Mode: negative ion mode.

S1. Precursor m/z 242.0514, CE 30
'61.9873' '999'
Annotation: Best ion formula, uncertain: C6H12NO9-. Estimated probability 0.74. RT = 546 s

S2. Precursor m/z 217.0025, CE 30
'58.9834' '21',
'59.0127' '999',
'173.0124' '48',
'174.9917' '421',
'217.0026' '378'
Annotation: Mass differences fit C2H2O to 174.9917. Tentative formulas, best first: C4H11O6P2- (88% of fragment height). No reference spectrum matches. RT = 552 s

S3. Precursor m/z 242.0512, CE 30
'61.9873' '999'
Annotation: Best ion formula, uncertain: C6H12NO9-. Estimated probability 0.74. RT = 556 s

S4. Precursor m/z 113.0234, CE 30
'55.0177' '84' C3H3O- (loss of C2H2O2),
'57.0334' '219' C3H5O- (loss of C2O2),
'68.9946' '453',
'83.0128' '34',
'84.0207' '92',
'85.0284' '999' C4H5O2- (loss of CO),
'113.0234' '216' C5H5O3- precursor
Annotation: C5H5O3-; most likely C5H6O3 as [M-H]-. No structure assigned. Estimated probability 0.89. RT = 557 s.
Possible structures for C5H6O3 [M-H]- (probability): CC1=C(O)C(=O)CO1: 0.39 | 2-methyloxolane-3,4-dione, CC1OCC(=O)C1=O: 0.06 | 3-hydroxy-2H-pyran-5-one, O=C1C=C(O)COC1: 0.04 | something else: 0.51

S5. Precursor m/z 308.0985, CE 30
'61.9872' '58',
'128.0343' '999' C5H6NO3-
Annotation: Best ion formula, uncertain: C11H18NO9-. Estimated probability 0.58. RT = 557 s.
Possible structures for C11H19NO9 [M-H]- (probability): NC(CCC(=O)OC1OC(CO)C(O)C(O)C1O)C(=O)O: 0.14 | NC(CCC(=O)OC(C=O)C(O)C(O)C(O)CO)C(=O)O: 0.04 | NC(CCC(=O)O)C(=O)OCC(O)C(O)C(O)C(O)C=O: 0.03 | something else: 0.79

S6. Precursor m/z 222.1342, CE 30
'59.0127' '999' C2H3O2-,
'141.0159' '73'
Annotation: The ion is C9H20NO5-. A better scan would help confirm this. Estimated probability 0.94. RT = 560 s

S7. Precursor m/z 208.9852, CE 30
'57.0334' '22',
'99.0078' '101' C4H3O3-,
'112.9870' '191' C4HO4- (loss of C2H5ClO2),
'121.0285' '64',
'142.9977' '999' C5H3O5- (loss of CH3ClO),
'172.9572' '43',
'173.0084' '383' C6H5O6- (loss of HCl),
'208.9850' '25' C6H6ClO6- precursor
Annotation: Likely Dehydroascorbic acid, O=C1OC(C(O)CO)C(=O)C1=O (C6H6O6, [M+Cl]-). Estimated probability 0.80. RT = 569 s.
Possible structures for C6H6O6 [M+Cl]- (probability): Dehydroascorbic acid, O=C1OC(C(O)CO)C(=O)C1=O: 0.80 | something else: 0.20

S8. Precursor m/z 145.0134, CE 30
'54.9441' '71',
'59.0127' '159' C2H3O2- (loss of C3H2O3),
'71.0127' '999' C3H3O2- (loss of C2H2O3),
'74.0237' '166',
'83.8835' '74',
'87.0077' '271' C3H3O3- (loss of C2H2O2),
'99.0077' '115' C4H3O3- (loss of CH2O2),
'99.0805' '259',
'101.0596' '667',
'101.0710' '408',
'109.0396' '118',
'115.0026' '803' C4H3O4- (loss of CH2O),
'127.0503' '410',
'128.0343' '297',
'139.0528' '82',
'145.0132' '912' C5H5O5- precursor
Annotation: Best ion formula, uncertain: C5H5O5-. A better scan would help confirm this. Estimated probability 0.82. The spectrum may be mixed. RT = 569 s

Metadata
Species: Mus musculus
Mass spectrometer: Thermo Q Exactive HF-X Orbitrap
Study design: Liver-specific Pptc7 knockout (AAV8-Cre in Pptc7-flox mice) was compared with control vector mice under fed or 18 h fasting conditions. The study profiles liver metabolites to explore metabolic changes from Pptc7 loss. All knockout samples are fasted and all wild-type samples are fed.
Sample metadata: material: Liver; method: HILIC negative mode; genotype: hepatic Pptc7 knockout; extract: acetonitrile/methanol/water 4/4/2; treatment: fasting 18 h
Study: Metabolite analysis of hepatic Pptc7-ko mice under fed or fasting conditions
